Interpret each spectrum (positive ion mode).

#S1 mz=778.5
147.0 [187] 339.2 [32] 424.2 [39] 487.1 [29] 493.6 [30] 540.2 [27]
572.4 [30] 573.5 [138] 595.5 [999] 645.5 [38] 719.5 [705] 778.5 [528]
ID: Best ion formula, uncertain: C42H78NNaO8P+. Estimated probability 0.51. Retention 21.7 min.

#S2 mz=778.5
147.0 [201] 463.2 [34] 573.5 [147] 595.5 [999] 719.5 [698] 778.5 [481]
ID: Best ion formula, uncertain: C42H78NNaO8P+. Likely class: Glycerophospholipids. Estimated probability 0.51. Retention 21.7 min.

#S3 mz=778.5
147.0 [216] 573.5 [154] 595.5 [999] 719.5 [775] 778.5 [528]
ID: Best ion formula, uncertain: C42H78NNaO8P+. Likely class: Glycerophospholipids. Estimated probability 0.51. Retention 21.8 min.

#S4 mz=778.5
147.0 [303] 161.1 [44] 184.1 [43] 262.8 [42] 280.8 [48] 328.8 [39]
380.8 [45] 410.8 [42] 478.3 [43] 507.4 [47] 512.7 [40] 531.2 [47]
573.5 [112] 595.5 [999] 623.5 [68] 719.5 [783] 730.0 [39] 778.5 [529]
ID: Best ion formula, uncertain: C42H78NNaO8P+. Estimated probability 0.51. Retention 21.9 min.

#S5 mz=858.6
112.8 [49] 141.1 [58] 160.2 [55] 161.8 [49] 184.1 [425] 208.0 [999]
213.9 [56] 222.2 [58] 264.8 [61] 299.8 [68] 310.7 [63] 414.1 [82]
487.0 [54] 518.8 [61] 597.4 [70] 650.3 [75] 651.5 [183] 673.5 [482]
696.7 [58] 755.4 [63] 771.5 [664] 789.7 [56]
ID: Ion formula C50H85NO8P+; adduct and structure open. Retention 23.0 min.

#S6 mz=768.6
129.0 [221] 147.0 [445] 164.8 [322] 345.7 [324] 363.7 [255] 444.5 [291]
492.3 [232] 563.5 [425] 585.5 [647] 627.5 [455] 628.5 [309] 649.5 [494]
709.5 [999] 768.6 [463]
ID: Best ion formula, uncertain: C43H79NO8P+. A better scan would help confirm this. Retention 23.1 min.

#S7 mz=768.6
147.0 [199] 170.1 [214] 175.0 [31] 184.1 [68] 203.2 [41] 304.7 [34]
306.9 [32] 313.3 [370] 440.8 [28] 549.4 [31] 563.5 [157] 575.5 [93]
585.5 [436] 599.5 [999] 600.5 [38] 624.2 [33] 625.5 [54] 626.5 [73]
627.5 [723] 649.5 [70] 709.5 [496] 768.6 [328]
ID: Best ion formula, uncertain: C43H79NO8P+. Estimated probability 0.74. Retention 23.2 min.

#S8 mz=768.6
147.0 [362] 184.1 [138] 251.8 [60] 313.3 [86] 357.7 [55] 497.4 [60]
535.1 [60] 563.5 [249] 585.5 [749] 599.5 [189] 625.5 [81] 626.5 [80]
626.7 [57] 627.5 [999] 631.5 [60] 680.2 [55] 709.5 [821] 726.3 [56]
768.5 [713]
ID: Likely the lipid PC 33:1 (C41H80NO8P, [M+Na]+). Estimated probability 0.88. Retention 23.4 min.

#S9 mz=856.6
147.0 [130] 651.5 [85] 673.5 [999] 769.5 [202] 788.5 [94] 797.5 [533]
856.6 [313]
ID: Ion C48H84NNaO8P+, likely [M+Na]+ of C48H84NO8P; structure open. Likely class: Glycerophospholipids. Estimated probability 0.86. Retention 23.7 min.

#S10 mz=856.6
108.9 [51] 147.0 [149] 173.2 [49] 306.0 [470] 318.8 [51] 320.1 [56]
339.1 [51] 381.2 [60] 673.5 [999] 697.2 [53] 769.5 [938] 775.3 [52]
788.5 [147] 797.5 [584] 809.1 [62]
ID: Ion formula C48H84NNaO8P+; adduct and structure open. A better scan would help confirm this. Retention 23.9 min.

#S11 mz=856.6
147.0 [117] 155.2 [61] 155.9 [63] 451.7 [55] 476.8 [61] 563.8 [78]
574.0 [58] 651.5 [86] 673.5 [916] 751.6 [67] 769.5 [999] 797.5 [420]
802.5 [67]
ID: Ion formula C48H84NNaO8P+; adduct and structure open. A better scan would help confirm this. Retention 24.2 min.

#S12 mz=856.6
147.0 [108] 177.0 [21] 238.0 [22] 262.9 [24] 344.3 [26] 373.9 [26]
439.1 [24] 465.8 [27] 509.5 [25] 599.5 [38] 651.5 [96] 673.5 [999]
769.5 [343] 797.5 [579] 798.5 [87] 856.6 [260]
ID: Ion C48H84NNaO8P+, likely [M+Na]+ of C48H84NO8P; structure open. Estimated probability 0.85. Retention 24.3 min.

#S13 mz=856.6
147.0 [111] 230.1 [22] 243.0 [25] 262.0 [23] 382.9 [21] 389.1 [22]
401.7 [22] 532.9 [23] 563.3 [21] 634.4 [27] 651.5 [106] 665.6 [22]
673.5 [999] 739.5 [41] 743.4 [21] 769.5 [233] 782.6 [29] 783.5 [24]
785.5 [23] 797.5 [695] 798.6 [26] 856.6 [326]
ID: Ion C48H84NNaO8P+, likely [M+Na]+ of C48H84NO8P; structure open. Likely class: Glycerophospholipids. Estimated probability 0.85. Retention 24.4 min.

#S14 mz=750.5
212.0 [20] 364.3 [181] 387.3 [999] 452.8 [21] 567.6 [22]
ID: Best ion formula, uncertain: C43H77NO7P+. Estimated probability 0.79. Retention 24.4 min.

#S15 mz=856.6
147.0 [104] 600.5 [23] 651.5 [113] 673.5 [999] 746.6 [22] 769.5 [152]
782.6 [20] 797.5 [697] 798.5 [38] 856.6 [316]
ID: Ion C48H84NNaO8P+, likely [M+Na]+ of C48H84NO8P; structure open. Estimated probability 0.87. Retention 24.5 min.

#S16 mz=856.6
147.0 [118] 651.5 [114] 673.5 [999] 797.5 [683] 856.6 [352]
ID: Ion C48H84NNaO8P+, likely [M+Na]+ of C48H84NO8P; structure open. Likely class: Glycerophospholipids. Estimated probability 0.88. Retention 24.5 min.

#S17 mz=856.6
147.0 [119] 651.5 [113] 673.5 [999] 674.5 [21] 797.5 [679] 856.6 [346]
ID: Ion C48H84NNaO8P+, likely [M+Na]+ of C48H84NO8P; structure open. Likely class: Glycerophospholipids. Estimated probability 0.88. Retention 24.6 min.

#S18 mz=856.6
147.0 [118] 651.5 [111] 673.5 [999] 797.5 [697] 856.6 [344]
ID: Ion C48H84NNaO8P+, likely [M+Na]+ of C48H84NO8P; structure open. Likely class: Glycerophospholipids. Estimated probability 0.88. Retention 24.7 min.

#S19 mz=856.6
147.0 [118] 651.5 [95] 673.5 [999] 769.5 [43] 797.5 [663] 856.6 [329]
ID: Ion C48H84NNaO8P+, likely [M+Na]+ of C48H84NO8P; structure open. Likely class: Glycerophospholipids. Estimated probability 0.88. Retention 24.8 min.

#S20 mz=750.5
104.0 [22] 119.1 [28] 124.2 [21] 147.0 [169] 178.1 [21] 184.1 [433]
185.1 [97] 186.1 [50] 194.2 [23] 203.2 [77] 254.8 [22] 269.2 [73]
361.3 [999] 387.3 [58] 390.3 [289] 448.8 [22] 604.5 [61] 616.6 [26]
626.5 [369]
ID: Ion C43H77NO7P+, likely [M+H]+ of C43H76NO7P; structure open. Likely class: Glycerophospholipids. Estimated probability 0.91. Retention 24.8 min.

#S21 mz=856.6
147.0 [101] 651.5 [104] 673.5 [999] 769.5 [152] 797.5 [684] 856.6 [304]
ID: Ion C48H84NNaO8P+, likely [M+Na]+ of C48H84NO8P; structure open. Likely class: Glycerophospholipids. Estimated probability 0.87. Retention 24.8 min.

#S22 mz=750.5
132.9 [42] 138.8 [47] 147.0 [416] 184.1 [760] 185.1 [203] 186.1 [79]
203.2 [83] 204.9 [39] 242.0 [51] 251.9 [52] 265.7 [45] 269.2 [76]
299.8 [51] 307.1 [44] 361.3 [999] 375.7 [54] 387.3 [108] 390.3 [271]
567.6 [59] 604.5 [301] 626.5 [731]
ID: Ion C43H77NO7P+, likely [M+H]+ of C43H76NO7P; structure open. Likely class: Glycerophospholipids. Estimated probability 0.89. Retention 24.9 min.

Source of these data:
Organism: Mus musculus
Instrument: LTQ Orbitrap Velos
Study design: Lipid Data Analyzer software is evaluated for annotating lipid species and regio-isomers from LC-MS/MS data using HCD fragmentation on an Orbitrap Velos. Data include mouse liver lipid extracts and regio-isomeric diacylglycerol standards.
Method: positive mode HCD, inclusion list short gradient
Material: liver
Data set: MetaboLights MTBLS462 - GNPS Lipid Data Analyzer: Novel lipid species and identification of regio-isomeric lipid species (HCD characterization and regioisomer detection)
Tags: GNPS Metabolomics MetaboLights
Repository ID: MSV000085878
